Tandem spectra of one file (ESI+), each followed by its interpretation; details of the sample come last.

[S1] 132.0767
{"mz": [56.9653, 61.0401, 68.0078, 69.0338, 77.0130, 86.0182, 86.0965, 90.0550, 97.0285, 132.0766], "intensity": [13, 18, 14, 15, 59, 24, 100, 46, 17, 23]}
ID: Ion formula probably C4H10N3O2+. A better scan would help confirm this. Much of the strong signal is not assigned to this ion. Retention 121 s.

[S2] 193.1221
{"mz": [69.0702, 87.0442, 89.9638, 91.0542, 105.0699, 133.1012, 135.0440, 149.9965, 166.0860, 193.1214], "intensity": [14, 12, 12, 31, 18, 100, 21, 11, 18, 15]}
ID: [M+H-H2O]+ of C12H18O3; probably Jasmonic acid, CCC=CCC1C(=O)CCC1CC(=O)O or a near isomer. Retention 121 s.
Fragment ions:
- m/z 193.1214 C12H17O2+ precursor
- m/z 135.0440 C8H7O2+ (loss of C4H10)
- m/z 133.1012 C10H13+ (loss of C2H4O2)
- m/z 105.0699 C8H9+ (loss of C4H8O2)
- m/z 91.0542 C7H7+ (loss of C5H10O2)
- m/z 87.0442 C4H7O2+ (loss of C8H10)
- m/z 69.0702 C5H9+ (loss of C7H8O2)
Possible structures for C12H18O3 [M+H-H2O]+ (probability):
- Jasmonic acid, CCC=CCC1C(=O)CCC1CC(=O)O: 23%
- other: 77%

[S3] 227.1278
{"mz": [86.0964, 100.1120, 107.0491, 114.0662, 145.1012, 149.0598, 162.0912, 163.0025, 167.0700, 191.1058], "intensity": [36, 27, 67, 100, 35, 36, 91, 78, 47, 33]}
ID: The ion at 114.0662 would be the monomer if this is a proton-bound dimer. Precursor loses 2 H2O to 191.1058. Fragments with one fitting formula: 107.0491 C7H7O+, 86.0964 C5H12N+. Often a marker: 86.0964 (leucine or isoleucine immonium); isomers are possible. Retention 124 s.

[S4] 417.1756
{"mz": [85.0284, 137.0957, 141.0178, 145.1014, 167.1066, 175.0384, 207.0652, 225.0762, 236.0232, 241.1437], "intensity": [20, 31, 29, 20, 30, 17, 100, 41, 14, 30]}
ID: Ion formula probably C19H29O10+. Retention 125 s.
Fragment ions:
- m/z 241.1437 C13H21O4+ (loss of C6H8O6)
- m/z 225.0762 C11H13O5+ (loss of C8H16O5)
- m/z 207.0652 C11H11O4+
- m/z 175.0384 C10H7O3+
- m/z 167.1066 C10H15O2+
- m/z 145.1014 C11H13+
- m/z 141.0178 C6H5O4+
- m/z 137.0957 C9H13O+
- m/z 85.0284 C4H5O2+

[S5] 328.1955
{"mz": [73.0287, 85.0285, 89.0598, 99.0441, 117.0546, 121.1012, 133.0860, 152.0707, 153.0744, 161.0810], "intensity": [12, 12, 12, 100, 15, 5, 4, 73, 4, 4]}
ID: Ion formula probably C13H30NO8+. Retention 129 s.
Fragment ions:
- m/z 152.0707 C8H10NO2+ (loss of C5H20O6)
- m/z 133.0860 C6H13O3+ (loss of C7H17NO5)
- m/z 121.1012 C9H13+
- m/z 117.0546 C5H9O3+
- m/z 99.0441 C5H7O2+
- m/z 89.0598 C4H9O2+
- m/z 85.0285 C4H5O2+
- m/z 73.0287 C3H5O2+

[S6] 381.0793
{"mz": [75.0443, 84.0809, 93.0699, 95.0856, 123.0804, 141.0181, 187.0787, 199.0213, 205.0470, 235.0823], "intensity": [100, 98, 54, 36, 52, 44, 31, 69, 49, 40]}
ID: Precursor loses C6H8O6 to 205.0470. Fragments with one fitting formula: 141.0181 C6H5O4+, 123.0804 C8H11O+, 95.0856 C7H11+, 93.0699 C7H9+, 84.0809 C5H10N+, 75.0443 C3H7O2+. Often a marker: 84.0809 (lysine or pipecolate immonium); isomers are possible. Retention 129 s.

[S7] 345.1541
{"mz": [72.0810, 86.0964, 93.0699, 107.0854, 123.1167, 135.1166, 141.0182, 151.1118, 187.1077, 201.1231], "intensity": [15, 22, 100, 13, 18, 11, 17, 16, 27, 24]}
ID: Fragments with one fitting formula: 151.1118 C10H15O+, 141.0182 C6H5O4+, 135.1166 C10H15+, 123.1167 C9H15+, 107.0854 C8H11+, 93.0699 C7H9+, 86.0964 C5H12N+, 72.0810 C4H10N+. Often a marker: 86.0964 (leucine or isoleucine immonium); isomers are possible. Retention 136 s.

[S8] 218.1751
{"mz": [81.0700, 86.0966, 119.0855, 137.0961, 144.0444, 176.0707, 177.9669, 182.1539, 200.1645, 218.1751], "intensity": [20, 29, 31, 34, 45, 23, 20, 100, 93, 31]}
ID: C11H24NO3+; most likely C11H23NO3 as [M+H]+. No structure assigned. Retention 140 s.
Fragment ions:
- m/z 218.1751 C11H24NO3+ precursor
- m/z 200.1645 C11H22NO2+ (loss of H2O)
- m/z 182.1539 C11H20NO+ (loss of 2 H2O)
- m/z 137.0961 C9H13O+ (loss of C2H11NO2)
- m/z 119.0855 C9H11+ (loss of C2H13NO3)
- m/z 86.0966 C5H12N+ (loss of C6H12O3)
- m/z 81.0700 C6H9+ (loss of C5H15NO3)
Possible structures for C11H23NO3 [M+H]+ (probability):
- 11-amino-10-hydroxyundecanoic acid, NCC(O)CCCCCCCCC(=O)O: 15%
- 11-amino-6-hydroxyundecanoic acid, NCCCCCC(O)CCCCC(=O)O: 7%
- other: 78%

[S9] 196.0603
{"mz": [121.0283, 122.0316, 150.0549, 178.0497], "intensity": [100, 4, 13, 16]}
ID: Composition C9H10NO4+; not identified further. A better scan would help confirm this. Retention 140 s.
Fragment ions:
- m/z 178.0497 C9H8NO3+ (loss of H2O)
- m/z 150.0549 C8H8NO2+ (loss of CH2O2)
- m/z 121.0283 C7H5O2+ (loss of C2H5NO2)

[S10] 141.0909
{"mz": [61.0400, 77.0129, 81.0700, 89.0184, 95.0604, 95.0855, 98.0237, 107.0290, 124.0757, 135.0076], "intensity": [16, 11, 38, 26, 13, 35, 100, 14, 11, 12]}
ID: C8H13O2+; most likely C8H12O2 as [M+H]+. No structure assigned. Much of the strong signal is not assigned to this ion. Retention 143 s.

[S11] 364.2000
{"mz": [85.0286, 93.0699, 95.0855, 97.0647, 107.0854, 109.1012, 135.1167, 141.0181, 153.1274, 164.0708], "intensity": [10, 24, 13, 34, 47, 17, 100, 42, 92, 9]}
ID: Fragments with one fitting formula: 153.1274 C10H17O+, 141.0181 C6H5O4+, 135.1167 C10H15+, 109.1012 C8H13+, 107.0854 C8H11+, 97.0647 C6H9O+, 95.0855 C7H11+, 93.0699 C7H9+, 85.0286 C4H5O2+. Retention 153 s.

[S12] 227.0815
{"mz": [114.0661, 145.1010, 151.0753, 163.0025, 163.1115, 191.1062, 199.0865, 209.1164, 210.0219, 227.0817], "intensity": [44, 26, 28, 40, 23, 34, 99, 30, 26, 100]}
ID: Ion formula probably C13H11N2O2+. A better scan would help confirm this. Retention 154 s.

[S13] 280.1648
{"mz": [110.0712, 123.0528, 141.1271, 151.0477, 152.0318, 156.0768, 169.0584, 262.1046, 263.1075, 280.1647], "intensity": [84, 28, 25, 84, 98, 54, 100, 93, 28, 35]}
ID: C14H22N3O3+; most likely C14H21N3O3 as [M+H]+. No structure assigned. Retention 155 s.

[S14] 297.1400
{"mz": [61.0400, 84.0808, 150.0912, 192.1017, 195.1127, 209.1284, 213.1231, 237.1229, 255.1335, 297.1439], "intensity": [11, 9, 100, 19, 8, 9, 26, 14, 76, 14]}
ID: Fragments with one fitting formula: 84.0808 C5H10N+. Retention 159 s.

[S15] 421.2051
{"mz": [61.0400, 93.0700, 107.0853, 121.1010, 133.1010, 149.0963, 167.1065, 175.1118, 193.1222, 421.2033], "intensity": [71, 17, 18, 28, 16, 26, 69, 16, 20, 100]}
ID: Fragments with one fitting formula: 149.0963 C10H13O+, 133.1010 C10H13+, 121.1010 C9H13+, 107.0853 C8H11+, 93.0700 C7H9+. Retention 159 s.

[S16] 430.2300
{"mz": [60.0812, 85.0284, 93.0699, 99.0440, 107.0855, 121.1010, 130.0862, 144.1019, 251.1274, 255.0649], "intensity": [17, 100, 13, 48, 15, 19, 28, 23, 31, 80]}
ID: Fragments with one fitting formula: 144.1019 C7H14NO2+, 130.0862 C6H12NO2+, 121.1010 C9H13+, 107.0855 C8H11+, 99.0440 C5H7O2+, 93.0699 C7H9+, 85.0284 C4H5O2+, 60.0812 C3H10N+. Often a marker: 85.0284 (the acylcarnitine marker); isomers are possible. Retention 161 s.

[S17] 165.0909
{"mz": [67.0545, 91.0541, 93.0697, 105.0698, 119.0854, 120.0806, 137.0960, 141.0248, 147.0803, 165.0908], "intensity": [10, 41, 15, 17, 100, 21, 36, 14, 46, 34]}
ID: Candidate ion formulas, none certain: C10H13O2+ 0.95. Assuming C10H13O2+: peaks explained: 147.0803 C10H11O+, 137.0960 C9H13O+, 119.0854 C9H11+, 105.0698 C8H9+, 93.0697 C7H9+, 91.0541 C7H7+, 67.0545 C5H7+. Precursor loses H2O to 147.0803, CO to 137.0960, CH2O2 to 119.0854, C2H4O2 to 105.0698. Retention 163 s.

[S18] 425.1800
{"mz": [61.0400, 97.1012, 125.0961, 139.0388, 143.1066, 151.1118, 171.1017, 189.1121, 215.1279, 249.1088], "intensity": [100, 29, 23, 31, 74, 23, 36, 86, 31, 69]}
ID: Fragments with one fitting formula: 171.1017 C9H15O3+, 151.1118 C10H15O+, 143.1066 C8H15O2+, 139.0388 C7H7O3+, 125.0961 C8H13O+, 97.1012 C7H13+. Retention 165 s.

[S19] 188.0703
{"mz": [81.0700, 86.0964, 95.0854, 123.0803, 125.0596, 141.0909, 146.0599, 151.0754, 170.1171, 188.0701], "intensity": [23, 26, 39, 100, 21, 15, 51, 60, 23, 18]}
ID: Ion formula probably C11H10NO2+. Much of the strong signal is not assigned to this ion. Retention 167 s.

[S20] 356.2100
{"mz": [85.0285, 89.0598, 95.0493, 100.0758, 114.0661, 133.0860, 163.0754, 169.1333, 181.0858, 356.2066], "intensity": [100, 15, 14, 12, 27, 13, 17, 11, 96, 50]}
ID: Fragments with one fitting formula: 169.1333 C9H17N2O+, 133.0860 C6H13O3+, 114.0661 C4H8N3O+, 100.0758 C5H10NO+, 95.0493 C6H7O+, 89.0598 C4H9O2+, 85.0285 C4H5O2+. Often a marker: 89.0598 (polyethylene glycol unit); isomers are possible. Retention 172 s.

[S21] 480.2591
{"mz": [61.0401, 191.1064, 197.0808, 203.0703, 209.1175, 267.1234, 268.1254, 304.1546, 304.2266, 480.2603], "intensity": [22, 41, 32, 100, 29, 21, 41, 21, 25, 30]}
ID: C25H38NO8+; most likely C25H37NO8 as [M+H]+. No structure assigned. A better scan would help confirm this. Retention 172 s.
Fragment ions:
- m/z 480.2603 C25H38NO8+ precursor
- m/z 304.2266 C19H30NO2+ (loss of C6H8O6)
- m/z 304.1546 C17H22NO4+ (loss of C8H16O4)
- m/z 267.1234 C14H19O5+
- m/z 209.1175 C12H17O3+
- m/z 203.0703 C12H11O3+
- m/z 197.0808 C10H13O4+
- m/z 191.1064 C12H15O2+

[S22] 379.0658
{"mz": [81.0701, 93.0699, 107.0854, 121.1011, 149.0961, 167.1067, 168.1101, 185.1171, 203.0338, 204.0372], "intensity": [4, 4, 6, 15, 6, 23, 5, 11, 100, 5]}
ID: Candidate ion formulas, none certain: C18H19O5S2+ 0.19. Precursor loses C6H8O6 to 203.0338. Fragments with one fitting formula: 149.0961 C10H13O+, 121.1011 C9H13+, 107.0854 C8H11+. Retention 174 s.

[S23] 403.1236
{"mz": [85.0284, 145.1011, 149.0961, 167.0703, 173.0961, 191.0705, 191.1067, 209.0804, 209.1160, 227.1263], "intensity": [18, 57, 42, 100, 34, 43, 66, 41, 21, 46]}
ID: C17H23O11+; most likely C17H22O11 as [M+H]+. No structure assigned. Retention 177 s.
Fragment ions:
- m/z 209.0804 C11H13O4+ (loss of C6H10O7)
- m/z 191.1067 C12H15O2+
- m/z 191.0705 C11H11O3+
- m/z 173.0961 C12H13O+
- m/z 167.0703 C9H11O3+
- m/z 149.0961 C10H13O+
- m/z 145.1011 C11H13+
- m/z 85.0284 C4H5O2+

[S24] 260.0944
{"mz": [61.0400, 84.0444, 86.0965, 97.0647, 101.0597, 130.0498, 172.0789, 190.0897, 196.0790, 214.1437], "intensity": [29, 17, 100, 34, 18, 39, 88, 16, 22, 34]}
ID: Ion formula probably C11H18NO4S+. Another ion of the same compound would help confirm this. Retention 177 s.
Fragment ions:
- m/z 196.0790 C10H14NOS+ (loss of CH2O2 + H2O)
- m/z 190.0897 C8H16NO2S+ (loss of C3H2O2)
- m/z 172.0789 C8H14NOS+ (loss of C3H4O3)
- m/z 130.0498 C5H8NO3+ (loss of C6H10OS)
- m/z 101.0597 C5H9O2+ (loss of C6H9NO2S)
- m/z 97.0647 C6H9O+ (loss of C5H9NO3S)
- m/z 86.0965 C5H12N+ (loss of C6H6O4S)
- m/z 84.0444 C4H6NO+ (loss of C7H12O3S)

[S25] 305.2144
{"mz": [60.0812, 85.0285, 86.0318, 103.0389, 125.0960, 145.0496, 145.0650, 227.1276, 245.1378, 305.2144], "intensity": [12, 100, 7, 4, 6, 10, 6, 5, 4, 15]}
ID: A weak lead: CAR 8:0;O, C15H29NO5, [M+H]+. The selected precursor is its M+1 isotope peak. Retention 180 s.

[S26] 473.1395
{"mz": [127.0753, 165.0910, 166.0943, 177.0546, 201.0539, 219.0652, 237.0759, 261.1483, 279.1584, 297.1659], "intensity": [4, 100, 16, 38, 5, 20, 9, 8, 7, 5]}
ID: Candidate ion formulas, none certain: C19H25N2O12+ 0.72. The first would be C19H24N2O12 as [M+H]+. Assuming C19H25N2O12+: fragment formulas: 279.1584 C16H23O4+, 261.1483 C16H21O3+, 237.0759 C12H13O5+, 219.0652 C12H11O4+, 201.0539 C12H9O3+, 177.0546 C10H9O3+, 165.0910 C10H13O2+. Retention 185 s.

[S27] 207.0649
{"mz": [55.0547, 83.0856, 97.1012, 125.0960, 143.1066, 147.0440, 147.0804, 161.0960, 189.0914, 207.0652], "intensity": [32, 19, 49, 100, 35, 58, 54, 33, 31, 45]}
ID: Ion formula probably C11H11O4+. Retention 189 s.

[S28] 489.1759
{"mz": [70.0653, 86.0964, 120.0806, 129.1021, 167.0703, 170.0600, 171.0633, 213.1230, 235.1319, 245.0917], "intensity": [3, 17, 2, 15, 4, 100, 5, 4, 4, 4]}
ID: Ion formula probably C26H25N4O6+. A better scan would help confirm this. Retention 190 s.
Fragment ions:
- m/z 245.0917 C13H13N2O3+
- m/z 235.1319 C14H19O3+
- m/z 213.1230 C10H17N2O3+
- m/z 170.0600 C11H8NO+
- m/z 129.1021 C6H13N2O+
- m/z 86.0964 C5H12N+

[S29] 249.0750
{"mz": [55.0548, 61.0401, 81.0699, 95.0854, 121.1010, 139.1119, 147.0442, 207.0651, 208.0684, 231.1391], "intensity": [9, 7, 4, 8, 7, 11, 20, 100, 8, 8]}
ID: Ion formula probably C13H13O5+. Retention 190 s.
Fragment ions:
- m/z 207.0651 C11H11O4+ (loss of C2H2O)
- m/z 147.0442 C9H7O2+ (loss of C4H6O3)
- m/z 81.0699 C6H9+ (loss of C7H4O5)
- m/z 55.0548 C4H7+ (loss of C9H6O5)

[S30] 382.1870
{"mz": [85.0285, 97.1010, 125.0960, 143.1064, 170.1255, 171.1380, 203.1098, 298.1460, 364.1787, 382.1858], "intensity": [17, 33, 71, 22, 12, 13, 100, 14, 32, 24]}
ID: Ion formula probably C16H32NO7S+. Retention 193 s.
Fragment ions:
- m/z 382.1858 C16H32NO7S+ precursor
- m/z 364.1787 C16H30NO6S+ (loss of H2O)
- m/z 298.1460 C15H24NO3S+ (loss of CH8O4)
- m/z 203.1098 C10H19O2S+ (loss of C6H13NO5)
- m/z 171.1380 C10H19O2+
- m/z 143.1064 C8H15O2+
- m/z 125.0960 C8H13O+
- m/z 97.1010 C7H13+
- m/z 85.0285 C4H5O2+

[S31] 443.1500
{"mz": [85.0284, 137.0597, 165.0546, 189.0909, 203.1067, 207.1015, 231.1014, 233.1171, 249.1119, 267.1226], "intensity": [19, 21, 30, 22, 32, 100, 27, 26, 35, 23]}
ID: Candidate ion formulas, none certain: C15H27N2O13+ 0.61; C27H23O6+ 0.25; C24H27O6S+ 0.10. The first would be C15H26N2O13 as [M+H]+. Assuming C15H27N2O13+: fragment formulas: 267.1226 C14H19O5+, 249.1119 C14H17O4+, 233.1171 C14H17O3+, 231.1014 C14H15O3+, 207.1015 C12H15O3+, 203.1067 C13H15O2+, 189.0909 C12H13O2+, 165.0546 C9H9O3+, 137.0597 C8H9O2+, 85.0284 C4H5O2+. Retention 195 s.

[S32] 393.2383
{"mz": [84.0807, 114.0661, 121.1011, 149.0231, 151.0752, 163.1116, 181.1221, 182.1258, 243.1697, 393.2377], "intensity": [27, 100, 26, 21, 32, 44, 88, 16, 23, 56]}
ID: Ion formula probably C21H33N2O5+. A better scan would help confirm this. Retention 198 s.
Fragment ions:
- m/z 393.2377 C21H33N2O5+ precursor
- m/z 243.1697 C12H23N2O3+ (loss of C9H10O2)
- m/z 181.1221 C11H17O2+
- m/z 163.1116 C11H15O+
- m/z 151.0752 C9H11O2+
- m/z 149.0231 C8H5O3+
- m/z 121.1011 C9H13+
- m/z 84.0807 C5H10N+

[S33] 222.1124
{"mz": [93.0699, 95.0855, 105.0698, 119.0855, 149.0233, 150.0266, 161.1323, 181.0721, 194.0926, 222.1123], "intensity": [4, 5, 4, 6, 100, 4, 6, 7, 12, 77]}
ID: Ion formula probably C12H16NO3+. Retention 200 s.
Fragment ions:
- m/z 222.1123 C12H16NO3+ precursor
- m/z 149.0233 C8H5O3+ (loss of C4H11N)
- m/z 119.0855 C9H11+ (loss of C3H5NO3)
- m/z 105.0698 C8H9+ (loss of C4H7NO3)
- m/z 95.0855 C7H11+ (loss of C5H5NO3)
- m/z 93.0699 C7H9+ (loss of C5H7NO3)

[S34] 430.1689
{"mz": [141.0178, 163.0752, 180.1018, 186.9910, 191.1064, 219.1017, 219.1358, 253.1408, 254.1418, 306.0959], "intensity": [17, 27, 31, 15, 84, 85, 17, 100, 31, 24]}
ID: Ion formula probably C17H29NNaO10+. Another ion of the same compound would help confirm this. Retention 201 s.
Fragment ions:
- m/z 306.0959 C15H16NO6+ (loss of C2H13NaO4)
- m/z 253.1408 C12H22NaO4+ (loss of C5H7NO6)
- m/z 219.1358 C12H20NaO2+
- m/z 219.1017 C13H15O3+
- m/z 191.1064 C12H15O2+
- m/z 180.1018 C10H14NO2+
- m/z 163.0752 C10H11O2+
- m/z 141.0178 C6H5O4+

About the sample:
Source: Homo sapiens
Acquired on: Q Exactive
Preparation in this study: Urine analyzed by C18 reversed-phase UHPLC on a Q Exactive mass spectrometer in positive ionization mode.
Sample: method: C18 RP-UHPLC positive mode, Q Exactive; clinical group: type 1 diabetes; material: urine
Dataset: SEED Grants - - Urine
Tags: GNPS, Urine, SEED Grants, Metabolomics
